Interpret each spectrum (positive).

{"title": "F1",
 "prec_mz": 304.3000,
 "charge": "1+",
 "peak_list": [[91.054, 46, "C7H7+"], [212.237, 26, "C14H30N+"], [304.300, 100, "C21H38N+ (precursor)"]]}
Assignment: [M]+ of C21H38N: Benzododecinium, CCCCCCCCCCCC[N+](C)(C)Cc1ccccc1, or an isomer much like it. It comes off at 605 s.
Ranked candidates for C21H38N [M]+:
- Benzododecinium, CCCCCCCCCCCC[N+](C)(C)Cc1ccccc1: 97%
- something else: 3%

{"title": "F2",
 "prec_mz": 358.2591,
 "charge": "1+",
 "peak_list": [[81.070, 8, "C6H9+"], [83.086, 4], [86.097, 100, "C5H12N+"], [88.039, 6, "C3H6NO2+"], [91.057, 15], [93.070, 5, "C7H9+"], [95.086, 8, "C7H11+"], [107.086, 5, "C8H11+"], [109.101, 4, "C8H13+"], [121.101, 3], [144.102, 7, "C7H14NO2+"], [146.118, 26, "C7H16NO2+"], [149.132, 14, "C11H17+"], [167.143, 6, "C11H19O+"], [177.127, 4], [194.154, 6, "C12H20NO+"], [212.165, 4], [262.216, 3], [280.227, 7, "C17H30NO2+"], [298.238, 91, "C17H32NO3+"], [326.233, 5, "C18H32NO4+"], [343.997, 4], [358.257, 5, "C19H36NO5+ (precursor)"]]}
Assignment: C19H36NO5+; most likely C19H35NO5 as [M+H]+. No structure assigned. It comes off at 617 s.

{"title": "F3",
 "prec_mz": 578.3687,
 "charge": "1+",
 "peak_list": [[80.050, 35, "C5H6N+"], [81.070, 4, "C6H9+"], [82.065, 84, "C5H8N+"], [93.070, 4, "C7H9+"], [95.049, 4, "C6H7O+"], [95.085, 6, "C7H11+"], [97.065, 10, "C6H9O+"], [105.070, 4, "C8H9+"], [107.086, 6, "C8H11+"], [108.081, 8, "C7H10N+"], [109.065, 4, "C7H9O+"], [109.101, 5, "C8H13+"], [119.086, 4, "C9H11+"], [121.101, 4], [123.080, 4], [133.101, 4], [138.091, 6, "C8H12NO+"], [145.101, 5, "C11H13+"], [147.080, 4, "C10H11O+"], [149.096, 4, "C10H13O+"], [159.117, 3, "C12H15+"], [165.091, 5, "C10H13O2+"], [176.107, 6, "C11H14NO+"], [184.073, 5], [194.118, 12, "C11H16NO2+"], [306.185, 8, "C21H24NO+"], [357.206, 5, "C22H29O4+"], [420.253, 10], [438.264, 44], [456.274, 62], [464.278, 4, "C29H38NO4+"], [482.290, 12, "C29H40NO5+"], [514.316, 4, "C30H44NO6+"], [528.330, 6, "C31H46NO6+"], [546.342, 70, "C31H48NO7+"], [578.368, 100, "C32H52NO8+ (precursor)"]]}
Assignment: Best ion formula, uncertain: C32H52NO8+. A better scan would help confirm this. It comes off at 607 s.

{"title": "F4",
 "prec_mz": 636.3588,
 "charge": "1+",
 "peak_list": [[80.050, 5], [83.049, 100, "C5H7O+"], [97.065, 10, "C6H9O+"], [101.060, 44, "C5H9O2+"], [133.089, 5], [183.102, 31, "C10H15O3+"], [201.112, 12, "C10H17O4+"], [242.050, 17, "C6H12NO9+"], [283.154, 4], [301.164, 6, "C15H25O6+"], [618.274, 12]]}
Assignment: C30H54NO13+; most likely C30H50O13 as [M+NH4]+. No structure assigned. It comes off at 607 s.

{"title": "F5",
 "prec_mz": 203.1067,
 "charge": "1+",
 "peak_list": [[105.070, 7, "C8H9+"], [119.085, 13, "C9H11+"], [133.101, 16], [143.085, 5, "C11H11+"], [145.101, 4, "C11H13+"], [147.117, 5, "C11H15+"], [157.101, 20, "C12H13+"], [159.117, 4, "C12H15+"], [161.096, 84, "C11H13O+"], [161.132, 10], [170.109, 40], [175.112, 17, "C12H15O+"], [185.132, 100], [203.107, 46, "C13H15O2+ (precursor)"]]}
Assignment: The ion is C13H15O2+. It comes off at 624 s.

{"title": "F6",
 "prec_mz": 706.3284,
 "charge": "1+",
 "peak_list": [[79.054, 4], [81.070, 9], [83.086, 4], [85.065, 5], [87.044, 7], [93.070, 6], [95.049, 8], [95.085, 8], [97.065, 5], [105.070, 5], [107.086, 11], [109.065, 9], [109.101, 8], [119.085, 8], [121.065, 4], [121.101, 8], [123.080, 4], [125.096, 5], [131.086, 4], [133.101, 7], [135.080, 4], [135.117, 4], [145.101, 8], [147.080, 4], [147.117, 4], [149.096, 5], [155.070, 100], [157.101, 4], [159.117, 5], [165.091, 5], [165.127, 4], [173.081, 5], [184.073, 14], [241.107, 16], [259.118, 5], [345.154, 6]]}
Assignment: Ranked ion formulas (unconfirmed): C32H52NO16+ 0.80. If right, neutral C32H48O16, [M+NH4]+. Assuming C32H52NO16+: main product ions: 345.154 C16H25O8+, 259.118 C12H19O6+, 241.107 C12H17O5+, 173.081 C8H13O4+, 165.091 C10H13O2+, 159.117 C12H15+, 155.070 C8H11O3+, 149.096 C10H13O+, 147.117 C11H15+, 147.080 C10H11O+, 145.101 C11H13+, 135.117 C10H15+, 125.096 C8H13O+, 119.085 C9H11+, 109.101 C8H13+, 109.065 C7H9O+, 107.086 C8H11+, 105.070 C8H9+, 97.065 C6H9O+, 95.085 C7H11+, 95.049 C6H7O+, 93.070 C7H9+, 87.044 C4H7O2+, 85.065 C5H9O+, 83.086 C6H11+, 81.070 C6H9+. It comes off at 616 s.

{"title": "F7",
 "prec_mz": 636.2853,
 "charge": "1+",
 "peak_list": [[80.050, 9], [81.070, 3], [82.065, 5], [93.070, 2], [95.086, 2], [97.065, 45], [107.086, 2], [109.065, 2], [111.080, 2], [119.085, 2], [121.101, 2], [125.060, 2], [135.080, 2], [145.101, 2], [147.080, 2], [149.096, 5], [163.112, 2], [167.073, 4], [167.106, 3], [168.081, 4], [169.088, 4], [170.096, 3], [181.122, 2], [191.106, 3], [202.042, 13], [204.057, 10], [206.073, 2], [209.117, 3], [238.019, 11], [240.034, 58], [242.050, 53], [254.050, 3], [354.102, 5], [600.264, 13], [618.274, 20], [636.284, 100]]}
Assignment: Losses from the precursor: H2O to 618.274, 2 H2O to 600.264. Small ions: 170.096 C12H12N+, 149.096 C10H13O+, 97.065 C6H9O+, 82.065 C5H8N+, 80.050 C5H6N+. It comes off at 615 s.

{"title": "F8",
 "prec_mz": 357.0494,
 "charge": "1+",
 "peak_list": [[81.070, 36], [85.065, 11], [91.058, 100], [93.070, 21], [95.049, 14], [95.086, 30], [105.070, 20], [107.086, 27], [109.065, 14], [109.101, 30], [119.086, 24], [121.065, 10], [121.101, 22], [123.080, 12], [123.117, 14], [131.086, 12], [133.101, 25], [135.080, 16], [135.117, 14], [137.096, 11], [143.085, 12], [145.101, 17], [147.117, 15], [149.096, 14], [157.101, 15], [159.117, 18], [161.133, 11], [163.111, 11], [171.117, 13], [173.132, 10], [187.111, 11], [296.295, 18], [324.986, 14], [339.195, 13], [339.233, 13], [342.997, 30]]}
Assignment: Small ions: 149.096 C10H13O+, 147.117 C11H15+, 145.101 C11H13+, 143.085 C11H11+, 137.096 C9H13O+, 135.117 C10H15+, 135.080 C9H11O+, 131.086 C10H11+, 123.117 C9H15+, 121.065 C8H9O+, 119.086 C9H11+, 109.101 C8H13+, 109.065 C7H9O+, 107.086 C8H11+, 105.070 C8H9+, 95.086 C7H11+, 95.049 C6H7O+, 93.070 C7H9+, 85.065 C5H9O+, 81.070 C6H9+. It comes off at 619 s.

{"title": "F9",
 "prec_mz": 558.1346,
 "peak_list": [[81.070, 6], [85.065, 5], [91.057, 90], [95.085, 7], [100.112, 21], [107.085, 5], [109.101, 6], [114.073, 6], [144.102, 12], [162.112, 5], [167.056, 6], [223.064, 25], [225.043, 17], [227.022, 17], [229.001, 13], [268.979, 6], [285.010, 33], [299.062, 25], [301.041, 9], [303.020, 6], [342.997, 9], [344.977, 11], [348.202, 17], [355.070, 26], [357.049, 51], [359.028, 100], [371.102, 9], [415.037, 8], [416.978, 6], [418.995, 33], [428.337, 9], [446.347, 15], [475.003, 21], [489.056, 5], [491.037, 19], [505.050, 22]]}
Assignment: Reads as siloxane background ion. It comes off at 620 s.

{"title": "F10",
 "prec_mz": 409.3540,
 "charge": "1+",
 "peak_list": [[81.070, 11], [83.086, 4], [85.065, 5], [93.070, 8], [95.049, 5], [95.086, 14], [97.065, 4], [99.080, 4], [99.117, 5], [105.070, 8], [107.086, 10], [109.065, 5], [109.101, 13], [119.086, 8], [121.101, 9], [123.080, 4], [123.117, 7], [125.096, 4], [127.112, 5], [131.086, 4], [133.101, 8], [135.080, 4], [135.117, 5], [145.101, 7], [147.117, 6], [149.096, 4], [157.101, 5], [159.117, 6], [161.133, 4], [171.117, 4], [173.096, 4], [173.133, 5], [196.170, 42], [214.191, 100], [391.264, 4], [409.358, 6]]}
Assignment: Ranked ion formulas (unconfirmed): C23H45N4O2+ 0.52. If right, neutral C23H44N4O2, [M+H]+. Assuming C23H45N4O2+: peaks explained: 214.191 C11H24N3O+, 196.170 C12H22NO+, 173.133 C13H17+, 173.096 C12H13O+, 171.117 C13H15+, 161.133 C12H17+, 159.117 C12H15+, 157.101 C12H13+, 149.096 C10H13O+, 147.117 C11H15+, 145.101 C11H13+, 135.117 C10H15+, 131.086 C10H11+, 127.112 C8H15O+, 125.096 C8H13O+, 123.117 C9H15+, 119.086 C9H11+, 109.101 C8H13+, 109.065 C7H9O+, 107.086 C8H11+, 105.070 C8H9+, 99.117 C7H15+, 99.080 C6H11O+, 97.065 C6H9O+, 95.086 C7H11+, 95.049 C6H7O+, 93.070 C7H9+, 85.065 C5H9O+, 83.086 C6H11+, 81.070 C6H9+. It comes off at 616 s.

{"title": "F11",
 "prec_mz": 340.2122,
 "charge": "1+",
 "peak_list": [[115.039, 8, "C5H7O3+"], [179.107, 3], [189.091, 3], [207.102, 58, "C12H15O3+"], [235.096, 100], [267.123, 60, "C14H19O5+"]]}
Assignment: Best ion formula, uncertain: C18H30NO5+. It comes off at 617 s.

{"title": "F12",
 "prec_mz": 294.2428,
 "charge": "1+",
 "peak_list": [[79.054, 19, "C6H7+"], [81.034, 13, "C5H5O+"], [81.070, 27, "C6H9+"], [83.086, 13, "C6H11+"], [93.070, 30, "C7H9+"], [95.049, 23, "C6H7O+"], [95.086, 20, "C7H11+"], [97.101, 13, "C7H13+"], [105.070, 16, "C8H9+"], [107.086, 41, "C8H11+"], [109.101, 17, "C8H13+"], [119.086, 13, "C9H11+"], [121.101, 17], [125.096, 22, "C8H13O+"], [133.101, 20], [135.080, 20, "C9H11O+"], [135.117, 16, "C10H15+"], [147.117, 16, "C11H15+"], [149.133, 14, "C11H17+"], [151.112, 37, "C10H15O+"], [153.091, 15, "C9H13O2+"], [161.133, 22, "C12H17+"], [170.118, 100, "C9H16NO2+"], [176.079, 12], [177.091, 14], [178.094, 25], [206.162, 21], [219.102, 28], [220.105, 88], [234.157, 33], [241.195, 12, "C18H25+"], [248.173, 25], [259.206, 13, "C18H27O+"], [276.168, 43], [277.216, 95, "C18H29O2+"], [294.243, 14, "C18H32NO2+ (precursor)"]]}
Assignment: Best ion formula, uncertain: C18H32NO2+. It comes off at 609 s.

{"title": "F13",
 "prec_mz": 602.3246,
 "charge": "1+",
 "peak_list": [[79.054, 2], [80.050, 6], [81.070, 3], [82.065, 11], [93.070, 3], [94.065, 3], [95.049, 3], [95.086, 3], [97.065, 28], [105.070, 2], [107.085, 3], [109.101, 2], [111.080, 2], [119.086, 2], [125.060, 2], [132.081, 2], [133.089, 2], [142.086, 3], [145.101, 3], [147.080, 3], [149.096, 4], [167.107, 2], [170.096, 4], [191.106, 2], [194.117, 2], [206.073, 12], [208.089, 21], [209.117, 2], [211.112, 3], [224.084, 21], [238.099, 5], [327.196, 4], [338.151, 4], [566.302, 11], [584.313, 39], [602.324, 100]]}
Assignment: Losses from the precursor: H2O to 584.313, 2 H2O to 566.302. Ranked ion formulas (unconfirmed): C33H49NO7P+ 0.85; C35H44N3O6+ 0.09. If right, neutral C33H48NO7P, [M+H]+. Assuming C33H49NO7P+: fragments: 584.313 C33H47NO6P+, 566.302 C33H45NO5P+, 338.151 C17H25NO4P+, 327.196 C21H27O3+, 211.112 C15H15O+, 209.117 C12H17O3+, 194.117 C11H16NO2+, 191.106 C12H15O2+, 170.096 C12H12N+, 167.107 C10H15O2+, 149.096 C10H13O+, 147.080 C10H11O+, 145.101 C11H13+, 142.086 C7H12NO2+, 132.081 C9H10N+, 125.060 C7H9O2+, 119.086 C9H11+, 111.080 C7H11O+, 109.101 C8H13+, 107.085 C8H11+, 105.070 C8H9+, 97.065 C6H9O+, 95.086 C7H11+, 95.049 C6H7O+, 94.065 C6H8N+, 93.070 C7H9+, 82.065 C5H8N+, 81.070 C6H9+, 80.050 C5H6N+, 79.054 C6H7+. It comes off at 617 s.

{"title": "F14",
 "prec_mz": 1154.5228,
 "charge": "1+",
 "peak_list": [[87.044, 7, "C4H7O2+"], [155.070, 100, "C8H11O3+"], [173.081, 8, "C8H13O4+"], [241.107, 19, "C12H17O5+"], [259.117, 12, "C12H19O6+"], [327.144, 5, "C16H23O7+"], [345.154, 10, "C16H25O8+"], [431.190, 4, "C20H31O10+"]]}
Assignment: C52H84NO27+; most likely C52H80O27 as [M+NH4]+. No structure assigned. Likely class: Carboxylic acids and derivatives. It comes off at 611 s.
Ranked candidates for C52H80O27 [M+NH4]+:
- CC(O)CC(=O)OC(C)CC(=O)OC(C)CC(=O)OC(C)CC(=O)OC(C)CC(=O)OC(C)CC(=O)OC(C)CC(=O)OC(C)CC(=O)OC(C)CC(=O)OC(C)CC(=O)OC(C)CC(=O)OC(C)CC(=O)OC(C)CC(=O)O (in silico): 19%
- something else: 81%

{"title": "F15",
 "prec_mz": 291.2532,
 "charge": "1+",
 "peak_list": [[81.070, 44, "C6H9+"], [85.101, 24, "C6H13+"], [89.060, 100], [93.070, 34, "C7H9+"], [95.049, 29, "C6H7O+"], [95.086, 56, "C7H11+"], [105.070, 25, "C8H9+"], [107.086, 47, "C8H11+"], [109.065, 24, "C7H9O+"], [109.101, 48, "C8H13+"], [119.086, 37, "C9H11+"], [121.101, 50], [123.080, 23], [127.075, 27, "C7H11O2+"], [133.101, 41], [135.081, 22], [135.117, 25, "C10H15+"], [145.101, 33], [147.117, 34, "C11H15+"], [149.096, 86], [151.097, 32, "C6H15O4+"], [157.101, 25], [159.117, 28], [161.096, 27], [161.133, 21], [163.112, 22], [171.117, 24], [173.133, 28], [175.112, 29], [189.127, 22], [199.148, 22], [231.174, 34], [245.190, 24], [249.185, 24], [259.170, 27], [273.185, 57]]}
Assignment: [M+H]+ of C16H34O4; a weak lead is 2-[2-(2-decoxyethoxy)ethoxy]ethanol, CCCCCCCCCCOCCOCCOCCO or something close to it. It comes off at 624 s.
Ranked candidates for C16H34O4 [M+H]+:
- 2-[2-(2-decoxyethoxy)ethoxy]ethanol, CCCCCCCCCCOCCOCCOCCO: 41%
- something else: 59%

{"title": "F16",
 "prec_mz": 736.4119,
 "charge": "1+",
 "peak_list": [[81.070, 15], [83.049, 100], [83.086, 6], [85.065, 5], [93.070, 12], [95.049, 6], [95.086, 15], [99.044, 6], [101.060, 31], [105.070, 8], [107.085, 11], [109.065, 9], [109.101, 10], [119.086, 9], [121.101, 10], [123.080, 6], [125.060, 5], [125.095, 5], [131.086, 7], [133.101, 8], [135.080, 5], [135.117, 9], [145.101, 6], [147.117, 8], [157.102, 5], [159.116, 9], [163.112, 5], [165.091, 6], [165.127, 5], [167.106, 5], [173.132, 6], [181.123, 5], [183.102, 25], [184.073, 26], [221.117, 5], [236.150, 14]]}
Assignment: Ranked ion formulas (unconfirmed): C35H62NO15+ 0.76. If right, neutral C35H58O15, [M+NH4]+. Assuming C35H62NO15+: fragments: 236.150 C10H22NO5+, 221.117 C13H17O3+, 183.102 C10H15O3+, 181.123 C11H17O2+, 173.132 C13H17+, 167.106 C10H15O2+, 165.127 C11H17O+, 165.091 C10H13O2+, 163.112 C11H15O+, 159.116 C12H15+, 157.102 C12H13+, 147.117 C11H15+, 145.101 C11H13+, 135.117 C10H15+, 135.080 C9H11O+, 131.086 C10H11+, 125.095 C8H13O+, 125.060 C7H9O2+, 119.086 C9H11+, 109.101 C8H13+, 109.065 C7H9O+, 107.085 C8H11+, 105.070 C8H9+, 101.060 C5H9O2+, 99.044 C5H7O2+, 95.086 C7H11+, 95.049 C6H7O+, 93.070 C7H9+, 85.065 C5H9O+, 83.086 C6H11+, 83.049 C5H7O+, 81.070 C6H9+. It comes off at 623 s.

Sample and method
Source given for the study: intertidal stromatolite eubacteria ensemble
Acquired on: Q Exactive
This injection: material: pool water (dissolved organic matter); method: C18 reverse phase, positive ESI, Q Exactive; site: S7; setting: stromatolite barrage pool
Title: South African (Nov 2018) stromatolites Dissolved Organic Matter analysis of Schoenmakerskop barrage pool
